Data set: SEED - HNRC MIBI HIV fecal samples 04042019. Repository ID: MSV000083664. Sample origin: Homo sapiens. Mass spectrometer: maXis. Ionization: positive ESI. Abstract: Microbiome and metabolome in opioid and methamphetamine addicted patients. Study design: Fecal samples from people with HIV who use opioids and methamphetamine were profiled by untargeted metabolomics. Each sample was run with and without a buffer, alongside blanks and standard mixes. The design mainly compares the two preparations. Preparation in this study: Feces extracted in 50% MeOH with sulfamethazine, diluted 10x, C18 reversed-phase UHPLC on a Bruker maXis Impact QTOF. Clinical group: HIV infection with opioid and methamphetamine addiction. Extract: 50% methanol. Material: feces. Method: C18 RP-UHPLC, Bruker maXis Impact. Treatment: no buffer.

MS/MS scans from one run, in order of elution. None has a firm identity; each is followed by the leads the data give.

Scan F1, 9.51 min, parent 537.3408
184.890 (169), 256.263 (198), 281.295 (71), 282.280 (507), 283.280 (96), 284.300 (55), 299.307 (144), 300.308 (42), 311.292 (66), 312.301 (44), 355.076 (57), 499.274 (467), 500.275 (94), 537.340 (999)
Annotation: Tentative composition C28H50NaO8+. This ion alone may not settle the call. Some main peaks are unassigned, so the spectrum may be mixed.

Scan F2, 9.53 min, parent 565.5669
281.296 (174, C18H37N2+), 282.280 (847, C18H36NO+), 283.284 (216), 299.306 (243, C18H39N2O+), 300.310 (43), 309.328 (169, C20H41N2+), 310.312 (999, C20H40NO+), 311.315 (227), 327.337 (217, C20H43N2O+), 328.340 (69), 565.569 (79, C36H73N2O2+ (precursor))
Annotation: Likely N-[2-(hexadecanoylamino)ethyl]octadecanamide, CCCCCCCCCCCCCCCCCC(=O)NCCNC(=O)CCCCCCCCCCCCCCC or a close isomer (C36H72N2O2, [M+H]+). Class: Fatty Acyls.
Possible structures for C36H72N2O2 [M+H]+ (probability): N-[2-(hexadecanoylamino)ethyl]octadecanamide, CCCCCCCCCCCCCCCCCC(=O)NCCNC(=O)CCCCCCCCCCCCCCC: 73% | not listed: 27%

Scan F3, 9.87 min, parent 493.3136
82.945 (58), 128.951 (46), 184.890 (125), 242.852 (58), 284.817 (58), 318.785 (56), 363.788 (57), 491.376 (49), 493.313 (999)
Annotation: The ion is C26H46NaO7+. This ion alone may not settle the call.

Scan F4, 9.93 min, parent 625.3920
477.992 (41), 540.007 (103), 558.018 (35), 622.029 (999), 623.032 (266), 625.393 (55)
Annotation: The ion is C32H58NaO10+. This ion alone may not settle the call. Some main peaks are unassigned, so the spectrum may be mixed.

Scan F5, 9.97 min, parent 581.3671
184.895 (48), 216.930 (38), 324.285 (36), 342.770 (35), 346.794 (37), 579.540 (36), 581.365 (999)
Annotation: The ion is C30H54NaO9+. This ion alone may not settle the call.

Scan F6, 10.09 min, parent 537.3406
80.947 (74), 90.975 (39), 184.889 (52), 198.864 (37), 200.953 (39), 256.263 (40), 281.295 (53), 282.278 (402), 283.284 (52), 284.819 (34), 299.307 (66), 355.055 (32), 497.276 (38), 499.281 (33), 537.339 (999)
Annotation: Tentative composition C28H50NaO8+. This ion alone may not settle the call.

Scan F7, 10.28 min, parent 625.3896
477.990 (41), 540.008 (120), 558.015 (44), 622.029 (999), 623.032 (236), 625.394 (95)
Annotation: Tentative composition C32H58NaO10+. This ion alone may not settle the call. Some main peaks are unassigned, so the spectrum may be mixed.

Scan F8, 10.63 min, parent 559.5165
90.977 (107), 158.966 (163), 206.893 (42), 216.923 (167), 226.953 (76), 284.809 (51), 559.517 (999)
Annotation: Likely inorganic or metal-containing ion.

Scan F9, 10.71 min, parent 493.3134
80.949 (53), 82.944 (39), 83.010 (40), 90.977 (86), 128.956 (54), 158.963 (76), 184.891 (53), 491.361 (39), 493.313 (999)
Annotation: Tentative composition C26H46NaO7+. This ion alone may not settle the call.

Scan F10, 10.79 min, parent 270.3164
186.222 (356, C12H28N+ (loss of C6H12)), 187.226 (107), 270.316 (999, C18H40N+ (precursor))
Annotation: The ion is C18H40N+.

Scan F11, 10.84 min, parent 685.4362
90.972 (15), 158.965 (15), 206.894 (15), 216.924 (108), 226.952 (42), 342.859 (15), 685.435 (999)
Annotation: The ion is C42H63NaO4P+. This ion alone may not settle the call.

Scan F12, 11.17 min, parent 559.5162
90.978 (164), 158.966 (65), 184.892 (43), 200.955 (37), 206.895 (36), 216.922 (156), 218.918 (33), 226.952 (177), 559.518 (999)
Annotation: Likely inorganic or metal-containing ion.

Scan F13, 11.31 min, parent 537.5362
281.295 (170, C18H37N2+), 282.280 (999, C18H36NO+), 283.284 (187), 299.305 (210, C18H39N2O+), 300.309 (39), 537.538 (35, C34H69N2O2+ (precursor))
Annotation: [M+H]+ of C34H68N2O2; a weak lead is N-[2-(hexadecanoylamino)ethyl]hexadecanamide, CCCCCCCCCCCCCCCC(=O)NCCNC(=O)CCCCCCCCCCCCCCC or something close to it.
Possible structures for C34H68N2O2 [M+H]+ (probability): N-[2-(hexadecanoylamino)ethyl]hexadecanamide, CCCCCCCCCCCCCCCC(=O)NCCNC(=O)CCCCCCCCCCCCCCC: 68% | not listed: 32%

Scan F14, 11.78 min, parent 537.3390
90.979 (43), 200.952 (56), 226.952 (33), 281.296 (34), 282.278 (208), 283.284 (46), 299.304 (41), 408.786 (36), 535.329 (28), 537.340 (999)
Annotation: Tentative composition C30H49O8+. A better scan would help confirm this.

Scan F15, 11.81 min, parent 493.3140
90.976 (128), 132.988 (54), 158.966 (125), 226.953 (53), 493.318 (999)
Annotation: The ion is C26H46NaO7+. This ion alone may not settle the call.

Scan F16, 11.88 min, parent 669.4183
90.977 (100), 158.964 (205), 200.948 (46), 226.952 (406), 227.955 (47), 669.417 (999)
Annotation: Tentative composition C34H62NaO11+. This ion alone may not settle the call.

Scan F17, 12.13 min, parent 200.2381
116.144 (298, C7H18N+ (loss of C6H12)), 120.058 (32), 200.238 (999, C13H30N+ (precursor))
Annotation: The ion is C13H30N+. Class: Organonitrogen compounds. A better scan would help confirm this.

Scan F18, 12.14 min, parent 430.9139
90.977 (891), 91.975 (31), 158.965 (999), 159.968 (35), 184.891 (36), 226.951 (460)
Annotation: Likely inorganic or metal-containing ion.

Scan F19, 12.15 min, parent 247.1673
107.061 (83, C6H7N2+), 124.088 (999, C6H10N3+), 125.091 (63), 148.088 (276, C8H10N3+ (loss of C4H9N3)), 165.113 (101, C8H13N4+ (loss of C4H6N2)), 189.113 (35)
Annotation: Tentative composition C12H19N6+.
